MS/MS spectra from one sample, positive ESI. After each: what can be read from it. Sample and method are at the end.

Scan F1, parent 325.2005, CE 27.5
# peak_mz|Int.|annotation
55.019|180|C3H3O+
55.055|148|C4H7+
67.055|538|C5H7+
69.071|189|C5H9+
71.050|108|C4H7O+
79.055|250|C6H7+
81.070|462|C6H9+
83.050|87|C5H7O+
83.086|91|C6H11+
91.055|430|C7H7+
93.070|252|C7H9+
95.050|131|C6H7O+
95.086|150|C7H11+
97.065|207|C6H9O+
103.054|100|C8H7+
105.070|402|C8H9+
107.086|396|C8H11+
109.065|128|C7H9O+
109.101|748|C8H13+
111.081|129|C7H11O+
119.086|125|C9H11+
123.117|107|C9H15+
133.101|730|C10H13+
151.112|355|C10H15O+
183.102|196|C10H15O3+
201.055|99|
205.065|90|
250.062|95|
261.185|106|C17H25O2+
265.086|109|
265.179|113|C16H25O3+
289.179|128|C18H25O3+
293.080|151|
307.095|190|
307.190|164|C18H27O4+
325.200|1000|C18H29O5+ precursor
Result: Tentative composition C18H29O5+.

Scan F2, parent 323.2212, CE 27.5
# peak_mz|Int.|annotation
53.039|39|
55.019|61|C3H3O+
55.055|379|C4H7+
67.055|225|C5H7+
69.034|58|C4H5O+
69.071|143|C5H9+
79.055|197|C6H7+
81.070|181|C6H9+
83.086|178|C6H11+
91.055|116|C7H7+
93.070|206|C7H9+
95.050|98|C6H7O+
95.086|106|C7H11+
97.102|288|C7H13+
105.070|117|C8H9+
107.049|62|C7H7O+
107.086|166|C8H11+
117.070|46|C9H9+
119.086|104|C9H11+
121.102|55|C9H13+
123.080|105|C8H11O+
125.096|275|C8H13O+
131.086|75|C10H11+
133.064|39|
133.101|45|C10H13+
135.080|84|C9H11O+
137.096|37|
147.080|74|C10H11O+
153.090|53|C9H13O2+
165.091|66|C10H13O2+
203.127|154|C10H19O4+
223.133|96|C13H19O3+
273.185|160|C18H25O2+
291.195|1000|C18H27O3+
305.211|302|C19H29O3+
323.221|97|C19H31O4+ precursor
Result: Tentatively the lipid FA 18:4;O2 methyl ester (C19H30O4, [M+H]+).

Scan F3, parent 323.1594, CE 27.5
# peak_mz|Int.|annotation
67.055|50|C5H7+
69.071|54|C5H9+
79.055|53|C6H7+
81.058|28|
81.070|102|C6H9+
85.065|37|
91.055|56|C7H7+
93.070|63|C7H9+
95.050|41|C6H7O+
95.086|56|C7H11+
96.081|85|C6H10N+
97.029|42|C5H5O2+
103.054|46|C8H7+
105.070|46|C8H9+
107.086|41|C8H11+
109.101|42|C8H13+
119.086|26|
121.101|25|
123.117|21|
124.076|406|C7H10NO+
131.049|112|C9H7O+
133.101|41|C10H13+
135.117|34|
136.076|586|C8H10NO+
147.044|44|C9H7O2+
151.039|25|
161.059|26|
164.070|1000|C9H10NO2+
165.074|31|
182.081|707|C9H12NO3+
183.084|29|
187.075|26|
189.091|41|C12H13O2+
235.057|46|
287.091|30|
306.134|26|
Result: Tentative composition C16H23N2O5+. This spectrum alone may not be enough to confirm it.

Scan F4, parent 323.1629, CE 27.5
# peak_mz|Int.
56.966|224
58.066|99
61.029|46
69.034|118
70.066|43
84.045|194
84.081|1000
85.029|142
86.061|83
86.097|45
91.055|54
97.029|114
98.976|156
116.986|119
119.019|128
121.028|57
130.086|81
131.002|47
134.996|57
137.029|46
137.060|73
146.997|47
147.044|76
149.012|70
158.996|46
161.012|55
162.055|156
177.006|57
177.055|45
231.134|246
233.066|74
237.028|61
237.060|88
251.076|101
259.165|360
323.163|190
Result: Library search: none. Tentative formulas, best first: C13H27N2O5S+, score 0.39. Small ions: 130.086 C6H12NO2+, 97.029 C5H5O2+, 91.055 C7H7+, 85.029 C4H5O2+, 84.081 C5H10N+, 84.045 C4H6NO+. Often a marker: 84.081 (lysine or pipecolate immonium), 84.045 (glutamate or glutamine fragment); isomers are possible.

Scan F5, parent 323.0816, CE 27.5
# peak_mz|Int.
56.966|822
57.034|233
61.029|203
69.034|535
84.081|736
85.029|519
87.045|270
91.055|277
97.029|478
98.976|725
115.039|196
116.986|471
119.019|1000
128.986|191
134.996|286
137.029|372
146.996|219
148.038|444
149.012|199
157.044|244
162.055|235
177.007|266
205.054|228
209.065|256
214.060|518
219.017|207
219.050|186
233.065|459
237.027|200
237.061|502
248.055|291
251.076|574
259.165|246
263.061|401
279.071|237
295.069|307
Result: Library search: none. Formula: undetermined. Mass differences fit C2H4O2 to 263.061. Small ions: 115.039 C5H7O3+, 97.029 C5H5O2+, 91.055 C7H7+, 87.045 C4H7O2+, 85.029 C4H5O2+, 84.081 C5H10N+. Often a marker: 91.055 (benzyl or tropylium), 84.081 (lysine or pipecolate immonium); isomers are possible.

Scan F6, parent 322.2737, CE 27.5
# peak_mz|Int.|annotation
55.055|48|C4H7+
62.061|1000|C2H8NO+
67.055|179|C5H7+
69.071|40|C5H9+
79.055|126|C6H7+
81.070|212|C6H9+
83.086|22|
91.055|54|C7H7+
93.070|159|C7H9+
95.086|141|C7H11+
105.070|48|C8H9+
107.086|85|C8H11+
109.101|56|C8H13+
117.071|21|
119.086|35|
121.101|72|C9H13+
123.117|25|
131.085|35|
133.101|32|
135.117|41|C10H15+
145.101|31|
147.117|21|
149.132|24|
159.117|26|
177.163|35|
243.210|48|C18H27+
261.221|64|C18H29O+
304.264|20|
305.249|21|
322.275|138|C20H36NO2+ precursor
Result: Tentatively the lipid NAE 18:3 (C20H35NO2, [M+H]+).

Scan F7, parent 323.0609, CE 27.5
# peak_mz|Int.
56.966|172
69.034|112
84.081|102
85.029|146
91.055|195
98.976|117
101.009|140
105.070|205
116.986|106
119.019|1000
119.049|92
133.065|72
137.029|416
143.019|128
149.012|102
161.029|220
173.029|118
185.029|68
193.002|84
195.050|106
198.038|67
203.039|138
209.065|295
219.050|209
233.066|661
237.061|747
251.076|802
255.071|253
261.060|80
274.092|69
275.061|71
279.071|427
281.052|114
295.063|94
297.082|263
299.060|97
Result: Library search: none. Formula: undetermined. Mass differences fit C2H2O to 281.052, CO2 to 279.071, C3H2O3 to 237.061. Small ions: 105.070 C8H9+, 91.055 C7H7+, 85.029 C4H5O2+. Often a marker: 91.055 (benzyl or tropylium); isomers are possible.

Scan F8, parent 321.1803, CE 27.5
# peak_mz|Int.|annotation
69.034|230|C4H5O+
79.055|72|C6H7+
81.034|223|C5H5O+
81.070|70|C6H9+
86.097|957|C5H12N+
91.055|69|C7H7+
93.070|90|C7H9+
95.049|69|C6H7O+
95.086|63|C7H11+
97.029|69|C5H5O2+
103.054|108|C8H7+
105.070|128|C8H9+
107.049|70|C7H7O+
107.086|63|C8H11+
109.029|64|C6H5O2+
117.034|182|C8H5O+
118.042|67|
120.081|1000|C8H10N+
121.065|61|C8H9O+
123.044|665|C7H7O2+
127.039|99|C6H7O3+
128.107|541|C7H14NO+
131.049|61|C9H7O+
133.065|692|C9H9O+
145.028|530|C9H5O2+
149.060|222|C9H9O2+
156.102|122|C8H14NO2+
159.081|63|C11H11O+
161.059|312|C10H9O2+
166.086|550|C9H12NO2+
167.070|994|C9H11O3+
177.054|826|C10H9O3+
187.075|97|C12H11O2+
193.086|324|C11H13O3+
257.081|65|
275.091|239|
Result: Tentatively CC(=O)NC(CC(C)C)C(=O)NC(Cc1ccccc1)C(=O)O or a related isomer (C17H24N2O4, [M+H]+). Class: Carboxylic acids and derivatives.
Ranked candidates for C17H24N2O4 [M+H]+: CC(=O)NC(CC(C)C)C(=O)NC(Cc1ccccc1)C(=O)O (0.26); CC(=O)NC(Cc1ccccc1)C(=O)NC(CC(C)C)C(=O)O (0.05); not listed (0.69)

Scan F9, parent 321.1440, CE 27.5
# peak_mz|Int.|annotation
67.055|99|C5H7+
94.066|93|C6H8N+
108.081|109|C7H10N+
122.060|104|C7H8NO+
136.075|63|C8H10NO+
138.055|237|C7H8NO2+
138.091|65|C8H12NO+
147.044|55|C9H7O2+
156.066|121|C7H10NO3+
166.086|117|C9H12NO2+
173.071|64|C10H9N2O+
189.102|100|C11H13N2O+
196.099|140|C13H12N2+•
202.086|60|C12H12NO2+
206.084|262|C14H10N2+•
211.123|166|C14H15N2+
214.085|65|C13H12NO2+
220.099|57|
221.108|115|C15H13N2+
223.086|82|C14H11N2O+
224.094|88|
227.081|65|C13H11N2O2+
238.110|83|
239.118|324|C15H15N2O+
244.121|105|C14H16N2O2+•
257.128|143|C15H17N2O2+
258.112|86|C15H16NO3+
262.131|56|
267.113|684|C16H15N2O2+
275.138|112|
276.122|134|C15H18NO4+
285.123|1000|C16H17N2O3+
290.126|64|
303.134|682|C16H19N2O4+
304.117|59|C16H18NO5+
321.144|460|C16H21N2O5+ precursor
Result: Tentatively Cc1ncc(CO)c(Cc2nc(C)c(O)c(CO)c2CO)c1O or a related isomer (C16H20N2O5, [M+H]+). Class: Pyridines and derivatives.
Ranked candidates for C16H20N2O5 [M+H]+: Cc1ncc(CO)c(Cc2nc(C)c(O)c(CO)c2CO)c1O (0.32); Cc1ncc(CO)c(CO)c1Oc1c(C)ncc(CO)c1CO (0.05); Cc1ncc(Cc2nc(C)c(O)c(CO)c2CO)c(CO)c1O (0.04); not listed (0.59)

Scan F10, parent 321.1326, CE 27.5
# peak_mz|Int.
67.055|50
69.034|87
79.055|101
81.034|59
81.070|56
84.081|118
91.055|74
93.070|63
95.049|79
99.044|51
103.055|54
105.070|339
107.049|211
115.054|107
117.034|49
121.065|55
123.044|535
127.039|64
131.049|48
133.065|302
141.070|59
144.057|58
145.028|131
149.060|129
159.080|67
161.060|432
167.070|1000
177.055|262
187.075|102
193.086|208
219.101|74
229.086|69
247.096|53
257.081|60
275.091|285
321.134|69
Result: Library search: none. Formula: undetermined. Mass differences fit C2H6O to 275.091. Small ions: 141.070 C11H9+, 127.039 C6H7O3+, 123.044 C7H7O2+, 121.065 C8H9O+, 115.054 C9H7+, 107.049 C7H7O+, 105.070 C8H9+, 103.055 C8H7+, 99.044 C5H7O2+, 95.049 C6H7O+, 93.070 C7H9+, 91.055 C7H7+, 84.081 C5H10N+, 81.070 C6H9+, 81.034 C5H5O+.

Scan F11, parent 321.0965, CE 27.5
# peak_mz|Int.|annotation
67.019|463|C4H3O+
69.034|161|C4H5O+
81.034|50|C5H5O+
89.039|33|C7H5+
91.055|36|C7H7+
97.029|38|C5H5O2+
105.070|25|
109.029|24|
117.034|147|C8H5O+
127.039|75|C6H7O3+
145.028|365|C9H5O2+
147.044|67|C9H7O2+
149.060|67|C9H9O2+
151.075|20|
159.080|28|C11H11O+
161.060|25|
177.055|663|C10H9O3+
178.061|27|
179.070|33|C10H11O3+
187.075|27|C12H11O2+
191.070|35|C11H11O3+
195.065|42|C10H11O4+
205.049|21|
205.086|50|C12H13O3+
209.080|39|C11H13O4+
217.049|24|
219.065|60|C12H11O4+
219.101|30|C13H15O3+
246.051|23|
247.096|192|C14H15O4+
260.068|76|C14H12O5+•
261.075|27|C14H13O5+
275.091|114|C15H15O5+
288.062|55|
303.087|28|C16H15O6+
321.097|1000|C16H17O7+ precursor
Result: Ion C16H17O7+, likely [M+H]+ of C16H16O7; structure open.

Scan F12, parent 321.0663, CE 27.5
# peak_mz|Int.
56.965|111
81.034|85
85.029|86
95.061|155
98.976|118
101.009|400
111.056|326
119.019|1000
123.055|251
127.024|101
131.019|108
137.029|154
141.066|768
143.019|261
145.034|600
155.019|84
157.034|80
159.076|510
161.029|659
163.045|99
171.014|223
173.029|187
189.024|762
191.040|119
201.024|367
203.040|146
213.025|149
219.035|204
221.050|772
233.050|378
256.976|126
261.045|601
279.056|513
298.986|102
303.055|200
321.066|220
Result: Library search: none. Formula: undetermined. Mass differences fit C2H2O to 279.056, C2H4O2 to 261.045, C5H8O4 to 189.024, C6H8O6 to 145.034. Small ions: 141.066 C6H9N2O2+, 123.055 C6H7N2O+, 111.056 C5H7N2O+, 95.061 C5H7N2+, 85.029 C4H5O2+, 81.034 C5H5O+.

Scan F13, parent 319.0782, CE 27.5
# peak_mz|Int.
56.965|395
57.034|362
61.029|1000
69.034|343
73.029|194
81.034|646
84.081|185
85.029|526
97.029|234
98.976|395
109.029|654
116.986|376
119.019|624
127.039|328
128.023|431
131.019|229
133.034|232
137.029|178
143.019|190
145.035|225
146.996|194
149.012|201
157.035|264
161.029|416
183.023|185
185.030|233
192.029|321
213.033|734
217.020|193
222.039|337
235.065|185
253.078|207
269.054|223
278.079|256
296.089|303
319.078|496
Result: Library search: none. Formula: undetermined. Small ions: 127.039 C6H7O3+, 109.029 C6H5O2+, 97.029 C5H5O2+, 84.081 C5H10N+, 73.029 C3H5O2+. Often a marker: 84.081 (lysine or pipecolate immonium); isomers are possible.

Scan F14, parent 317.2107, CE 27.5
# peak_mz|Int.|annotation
55.055|158|C4H7+
57.071|95|C4H9+
67.055|661|C5H7+
69.071|80|C5H9+
70.066|90|
79.055|207|C6H7+
81.070|375|C6H9+
88.076|123|
91.055|220|C7H7+
93.070|292|C7H9+
95.050|349|C6H7O+
95.086|248|C7H11+
97.065|98|C6H9O+
105.070|234|C8H9+
107.086|559|C8H11+
109.065|225|C7H9O+
109.101|1000|C8H13+
119.086|732|C9H11+
121.065|95|C8H9O+
121.101|97|C9H13+
123.081|340|C8H11O+
131.086|83|C10H11+
133.101|117|C10H13+
135.080|136|C9H11O+
137.096|801|C9H13O+
145.101|112|C11H13+
147.080|81|C10H11O+
151.075|709|C9H11O2+
161.096|208|C11H13O+
171.117|86|C13H15+
189.127|295|C13H17O+
207.138|317|C13H19O2+
243.138|114|C16H19O2+
256.263|221|
299.201|153|C20H27O2+
317.211|799|C20H29O3+ precursor
Result: Ion C20H29O3+, likely [M+H]+ of C20H28O3; structure open.
Ranked candidates for C20H28O3 [M+H]+: hydroxyretinoate, CC(C=CC1=C(C)C(O)CCC1(C)C)=CC=CC(C)=CC(=O)O (0.18); CC(C=CC1=C(C)C(=O)C(O)CC1(C)C)=CC=CC(C)=CCO (0.07); CC(C=CC=C(C)C=CC(=O)C1(C)CC(O)CC1(C)C)=CC=O (0.05); CC(C=CC=C(C)C=CC12OC1(C)CC(O)CC2(C)C)=CC=O (in silico) (0.03); not listed (0.67)

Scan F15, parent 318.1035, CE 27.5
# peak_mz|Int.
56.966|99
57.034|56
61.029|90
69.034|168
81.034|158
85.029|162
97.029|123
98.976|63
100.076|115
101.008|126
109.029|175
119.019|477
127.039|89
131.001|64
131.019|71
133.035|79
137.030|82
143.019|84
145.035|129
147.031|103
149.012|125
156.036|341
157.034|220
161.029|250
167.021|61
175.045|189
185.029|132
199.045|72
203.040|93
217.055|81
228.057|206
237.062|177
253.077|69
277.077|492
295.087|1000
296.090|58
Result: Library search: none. Formula: undetermined. Small ions: 109.029 C6H5O2+, 100.076 C5H10NO+, 97.029 C5H5O2+, 85.029 C4H5O2+, 81.034 C5H5O+.

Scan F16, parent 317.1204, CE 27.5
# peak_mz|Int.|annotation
67.055|85|C5H7+
69.070|55|C5H9+
69.936|75|
79.055|309|C6H7+
81.034|212|C5H5O+
91.055|131|C7H7+
93.070|115|C7H9+
95.050|123|C6H7O+
105.070|124|C8H9+
107.050|192|C7H7O+
107.086|186|C8H11+
119.086|64|C9H11+
121.028|87|C7H5O2+
121.065|151|C8H9O+
123.044|55|C7H7O2+
133.101|80|C10H13+
143.086|73|C11H11+
155.067|144|C6H12NaO3+
159.080|92|C11H11O+
161.060|310|C10H9O2+
161.096|389|C11H13O+
181.101|65|
185.042|117|C6H10NaO5+
209.096|122|
225.089|81|
225.127|78|
235.112|66|
237.090|60|
253.085|166|
253.122|100|
271.131|194|
281.080|95|
281.116|55|
299.091|122|
299.126|178|
317.119|1000|C12H22NaO8+ precursor
Result: Tentative composition C12H22NaO8+. This spectrum alone may not be enough to confirm it.
